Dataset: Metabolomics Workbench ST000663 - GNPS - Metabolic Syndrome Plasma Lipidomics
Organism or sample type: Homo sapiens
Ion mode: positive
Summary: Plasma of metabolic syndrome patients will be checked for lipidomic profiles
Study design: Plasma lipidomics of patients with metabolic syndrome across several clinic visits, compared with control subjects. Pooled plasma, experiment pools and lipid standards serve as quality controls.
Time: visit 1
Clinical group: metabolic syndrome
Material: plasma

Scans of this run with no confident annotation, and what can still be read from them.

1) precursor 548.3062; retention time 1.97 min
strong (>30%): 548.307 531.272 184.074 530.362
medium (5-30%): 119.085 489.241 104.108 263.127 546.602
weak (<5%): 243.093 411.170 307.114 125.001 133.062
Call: Low-mass fragments fit 119.085 C9H11+, 104.108 C5H14NO+. Commonly read as 104.108 (choline), though other structures fit. No formula scored well. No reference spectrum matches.

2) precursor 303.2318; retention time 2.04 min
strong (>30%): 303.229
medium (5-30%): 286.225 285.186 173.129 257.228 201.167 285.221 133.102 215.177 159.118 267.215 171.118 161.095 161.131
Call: Neutral losses: H2O to 285.221, CH2O2 to 257.228. Low-mass fragments fit 171.118 C13H15+, 159.118 C12H15+, 133.102 C10H13+. No formula scored well. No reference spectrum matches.

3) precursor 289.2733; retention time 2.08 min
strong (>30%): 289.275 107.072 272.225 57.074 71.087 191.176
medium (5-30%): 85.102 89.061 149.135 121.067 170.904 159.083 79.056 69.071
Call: Composition C17H37O3+; not identified further. This ion alone may not settle the call.

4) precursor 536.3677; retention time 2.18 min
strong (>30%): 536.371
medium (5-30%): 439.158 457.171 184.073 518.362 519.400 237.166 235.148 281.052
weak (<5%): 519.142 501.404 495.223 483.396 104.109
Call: Tentative composition C27H55NO7P+. This scan alone may not settle the call.

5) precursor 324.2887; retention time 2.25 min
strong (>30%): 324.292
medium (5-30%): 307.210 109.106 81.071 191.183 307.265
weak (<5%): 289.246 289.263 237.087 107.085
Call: Tentative composition C20H38NO2+.

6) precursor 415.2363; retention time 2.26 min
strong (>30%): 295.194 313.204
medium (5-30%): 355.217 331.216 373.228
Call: Neutral losses: C2H4O2 to 355.217. Formula candidates: C18H41O6P2+ 0.17; C27H31N2O2+ 0.10. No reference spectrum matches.

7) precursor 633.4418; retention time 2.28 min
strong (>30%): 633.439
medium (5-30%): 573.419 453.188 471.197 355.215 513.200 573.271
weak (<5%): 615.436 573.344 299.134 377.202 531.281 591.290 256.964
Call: Neutral losses: C2H4O2 to 573.419. No formula scored well. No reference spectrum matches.

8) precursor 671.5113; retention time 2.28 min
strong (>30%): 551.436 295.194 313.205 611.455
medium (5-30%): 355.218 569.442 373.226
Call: Formula candidates: C37H72N2O6P+ 0.18. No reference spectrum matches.

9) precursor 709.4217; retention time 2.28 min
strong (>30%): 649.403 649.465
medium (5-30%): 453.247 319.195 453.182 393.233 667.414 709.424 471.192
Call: Neutral losses: C2H2O to 667.414, C2H4O2 to 649.403. No formula scored well. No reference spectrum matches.

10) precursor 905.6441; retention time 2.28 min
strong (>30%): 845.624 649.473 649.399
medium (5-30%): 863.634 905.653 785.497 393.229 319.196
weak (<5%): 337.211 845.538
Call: Neutral losses: C2H2O to 863.634, C2H4O2 to 845.624. No formula scored well. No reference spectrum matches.

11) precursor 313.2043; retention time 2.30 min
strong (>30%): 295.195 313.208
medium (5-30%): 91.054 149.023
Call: Neutral losses: H2O to 295.195. Low-mass fragments fit 91.054 C7H7+. Formula candidates: C16H30N2O2P+ 0.50. The first would be C16H29N2O2P as [M+H]+. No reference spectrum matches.

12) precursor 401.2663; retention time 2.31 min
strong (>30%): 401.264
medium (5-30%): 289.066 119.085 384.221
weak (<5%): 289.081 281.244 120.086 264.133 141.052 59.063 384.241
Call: Tentative composition C23H38NaO4+. This ion alone may not settle the call.

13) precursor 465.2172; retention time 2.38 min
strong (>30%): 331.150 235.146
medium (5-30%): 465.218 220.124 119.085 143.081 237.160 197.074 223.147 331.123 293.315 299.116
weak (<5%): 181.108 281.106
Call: Low-mass fragments fit 143.081 C6H11N2O2+, 119.085 C9H11+. No formula scored well. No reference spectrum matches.

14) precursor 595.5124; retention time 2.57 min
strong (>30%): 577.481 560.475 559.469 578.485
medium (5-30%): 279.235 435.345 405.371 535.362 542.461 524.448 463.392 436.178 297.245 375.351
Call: Neutral losses: H2O + NH3 to 560.475. Formula candidates: C34H67N4O4+ 0.10. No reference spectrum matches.

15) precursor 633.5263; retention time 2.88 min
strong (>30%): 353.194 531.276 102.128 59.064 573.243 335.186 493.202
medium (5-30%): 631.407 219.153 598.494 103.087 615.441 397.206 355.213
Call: Low-mass fragments fit 103.087 C4H11N2O+, 102.128 C6H16N+. No formula scored well. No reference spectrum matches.

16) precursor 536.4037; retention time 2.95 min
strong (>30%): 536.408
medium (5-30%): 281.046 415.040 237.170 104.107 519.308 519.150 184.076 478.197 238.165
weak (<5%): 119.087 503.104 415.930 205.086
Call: Tentative composition C28H59NO6P+. This scan alone may not settle the call.

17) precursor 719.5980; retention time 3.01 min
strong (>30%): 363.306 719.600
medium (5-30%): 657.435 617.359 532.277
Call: Formula candidates: C48H79O4+ 0.22. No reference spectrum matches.

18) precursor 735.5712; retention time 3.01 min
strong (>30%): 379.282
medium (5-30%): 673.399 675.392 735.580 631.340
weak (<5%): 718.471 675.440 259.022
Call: Probably MG 18:1, C21H40O4, as [2M+Na]+. This ion alone may not settle the call.

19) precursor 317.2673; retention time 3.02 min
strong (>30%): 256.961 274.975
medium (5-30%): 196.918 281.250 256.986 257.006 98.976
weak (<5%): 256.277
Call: Likely formula C18H36O4 ([M+H]+, ion C18H37O4+). Much of the strong signal is not assigned to this ion.

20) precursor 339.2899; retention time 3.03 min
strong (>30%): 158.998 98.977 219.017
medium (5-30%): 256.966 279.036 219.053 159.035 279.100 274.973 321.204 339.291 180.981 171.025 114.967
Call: Tentative composition C21H39O3+. Possibly formed in the source. Much of the strong signal is not assigned to this ion.

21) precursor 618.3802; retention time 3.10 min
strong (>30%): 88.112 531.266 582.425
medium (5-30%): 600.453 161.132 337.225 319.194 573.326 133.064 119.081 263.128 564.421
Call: Neutral losses: C2H7N to 573.326. Low-mass fragments fit 119.081 C4H11N2O2+, 88.112 C5H14N+. No formula scored well. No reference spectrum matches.

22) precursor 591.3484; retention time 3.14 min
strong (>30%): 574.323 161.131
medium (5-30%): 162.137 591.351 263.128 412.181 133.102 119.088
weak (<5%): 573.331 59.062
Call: Neutral losses: NH3 to 574.323. Low-mass fragments fit 133.102 C10H13+. No formula scored well. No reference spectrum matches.

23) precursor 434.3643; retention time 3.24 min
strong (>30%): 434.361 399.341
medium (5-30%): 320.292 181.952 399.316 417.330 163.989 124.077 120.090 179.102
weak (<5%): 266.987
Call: Tentative composition C27H48NO3+. This scan alone may not settle the call.

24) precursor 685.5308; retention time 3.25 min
strong (>30%): 219.176 433.250 [C19H37N4O5S+] 341.022 214.087 327.176 172.037
medium (5-30%): 356.063 650.431
Call: Tentative composition C37H73N4O5S+.
Chance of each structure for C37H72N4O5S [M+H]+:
- Trodusquemine, CC(C)C(CCC(C)C1CCC2C3C(O)CC4CC(NCCCNCCCCNCCCN)CCC4(C)C3CCC12C)OS(=O)(=O)O: 0.46
- none of these: 0.54

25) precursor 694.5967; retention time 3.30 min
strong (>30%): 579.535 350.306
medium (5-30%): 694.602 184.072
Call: Formula candidates: C42H80NO6+ 0.71. The first would be C42H76O6 as [M+NH4]+. If C42H80NO6+: peaks explained: 579.535 C37H71O4+, 350.306 C22H40NO2+. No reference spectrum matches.

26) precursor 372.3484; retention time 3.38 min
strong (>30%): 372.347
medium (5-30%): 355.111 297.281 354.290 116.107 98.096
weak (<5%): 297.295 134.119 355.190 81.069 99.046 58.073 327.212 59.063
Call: Tentative composition C22H46NO3+.

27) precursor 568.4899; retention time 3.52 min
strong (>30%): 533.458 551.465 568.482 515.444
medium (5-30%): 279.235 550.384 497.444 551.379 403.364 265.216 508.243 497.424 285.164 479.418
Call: Neutral losses: NH3 to 551.465. Formula candidates: C34H66NO5+ 0.39. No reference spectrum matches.

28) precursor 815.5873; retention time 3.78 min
strong (>30%): 457.285 [C23H42N2O5P+] 184.074 [C5H15NO4P+]
medium (5-30%): 323.229 755.579 797.556 [C44H80NO9P+•] 755.340 718.538 [C39H77NO8P+ (C5H7NO lost)] 681.524 755.394 475.289 797.584 [C44H82N2O8P+ (H2O lost)] 681.554 185.075 457.801
Call: Likely formula C44H80NO9P ([M+NH4]+, ion C44H84N2O9P+). This scan alone may not settle the call.

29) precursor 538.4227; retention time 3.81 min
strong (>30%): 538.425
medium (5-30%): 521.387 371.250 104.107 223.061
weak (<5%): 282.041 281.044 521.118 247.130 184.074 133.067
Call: Tentative composition C28H61NO6P+.
